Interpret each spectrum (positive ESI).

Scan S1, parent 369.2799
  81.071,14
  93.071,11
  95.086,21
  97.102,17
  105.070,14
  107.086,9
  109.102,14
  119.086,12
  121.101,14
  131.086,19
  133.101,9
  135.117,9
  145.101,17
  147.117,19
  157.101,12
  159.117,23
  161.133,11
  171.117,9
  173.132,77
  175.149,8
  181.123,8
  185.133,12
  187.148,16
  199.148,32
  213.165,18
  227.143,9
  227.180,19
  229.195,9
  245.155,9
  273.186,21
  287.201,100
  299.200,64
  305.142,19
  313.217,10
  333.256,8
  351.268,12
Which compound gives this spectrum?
Small ions: 173.132 C13H17+, 159.117 C12H15+, 147.117 C11H15+, 145.101 C11H13+, 131.086 C10H11+, 97.102 C7H13+, 95.086 C7H11+, 81.071 C6H9+. tR 534 s.

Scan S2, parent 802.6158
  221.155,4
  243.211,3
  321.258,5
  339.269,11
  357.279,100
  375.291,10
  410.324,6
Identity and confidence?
Best ion formula, uncertain: C48H84NO8+. This ion alone may not settle the call. tR 541 s.

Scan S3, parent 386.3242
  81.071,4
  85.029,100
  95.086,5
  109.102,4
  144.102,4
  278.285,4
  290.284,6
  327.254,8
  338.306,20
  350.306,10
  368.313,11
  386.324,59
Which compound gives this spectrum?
Small ions: 95.086 C7H11+, 85.029 C4H5O2+. tR 571 s.

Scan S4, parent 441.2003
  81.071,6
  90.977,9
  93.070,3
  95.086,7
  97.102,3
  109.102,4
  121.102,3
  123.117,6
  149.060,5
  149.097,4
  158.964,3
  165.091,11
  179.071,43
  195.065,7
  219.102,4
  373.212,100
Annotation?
Small ions: 123.117 C9H15+, 95.086 C7H11+, 81.071 C6H9+. tR 623 s.

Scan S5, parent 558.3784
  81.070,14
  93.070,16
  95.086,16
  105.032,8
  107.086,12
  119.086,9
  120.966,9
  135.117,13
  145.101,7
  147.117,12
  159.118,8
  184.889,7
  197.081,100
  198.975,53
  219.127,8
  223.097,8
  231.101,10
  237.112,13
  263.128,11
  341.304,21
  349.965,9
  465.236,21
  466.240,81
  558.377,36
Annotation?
Small ions: 147.117 C11H15+, 135.117 C10H15+, 119.086 C9H11+, 107.086 C8H11+, 95.086 C7H11+, 93.070 C7H9+, 81.070 C6H9+. tR 629 s.

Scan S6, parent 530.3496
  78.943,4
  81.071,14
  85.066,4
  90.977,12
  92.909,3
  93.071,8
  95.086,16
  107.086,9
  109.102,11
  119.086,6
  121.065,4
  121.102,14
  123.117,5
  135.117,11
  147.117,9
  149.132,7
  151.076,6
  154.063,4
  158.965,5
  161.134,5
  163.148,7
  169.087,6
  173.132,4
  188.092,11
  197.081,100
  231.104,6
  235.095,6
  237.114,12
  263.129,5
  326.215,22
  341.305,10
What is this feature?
Best ion formula, uncertain: C31H48NO6+. tR 630 s.

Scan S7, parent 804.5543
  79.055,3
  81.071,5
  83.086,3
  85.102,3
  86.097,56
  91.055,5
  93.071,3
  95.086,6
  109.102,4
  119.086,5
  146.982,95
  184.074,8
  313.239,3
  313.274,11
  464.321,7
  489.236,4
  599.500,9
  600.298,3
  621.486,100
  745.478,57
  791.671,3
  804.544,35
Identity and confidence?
Tentatively the lipid PC 36:4 (C44H80NO8P, [M+Na]+). tR 630 s.

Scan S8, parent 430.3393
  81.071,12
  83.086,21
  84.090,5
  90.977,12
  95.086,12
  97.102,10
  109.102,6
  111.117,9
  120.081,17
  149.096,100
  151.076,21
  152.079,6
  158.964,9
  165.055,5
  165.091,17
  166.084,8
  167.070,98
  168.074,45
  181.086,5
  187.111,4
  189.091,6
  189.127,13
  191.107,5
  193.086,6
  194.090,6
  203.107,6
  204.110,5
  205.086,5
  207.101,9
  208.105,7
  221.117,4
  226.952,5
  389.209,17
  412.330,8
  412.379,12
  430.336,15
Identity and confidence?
Small ions: 120.081 C8H10N+, 111.117 C8H15+, 109.102 C8H13+, 97.102 C7H13+, 95.086 C7H11+, 83.086 C6H11+, 81.071 C6H9+. tR 640 s.

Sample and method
Organism or sample type: Mus musculus
Instrument: Q Exactive
Extract: methanol-water (4:1)
Method: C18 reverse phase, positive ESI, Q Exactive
Time: day 96
Health: healthy
Treatment: iron-enriched diet (0.6% Fe)
Material: feces
Study: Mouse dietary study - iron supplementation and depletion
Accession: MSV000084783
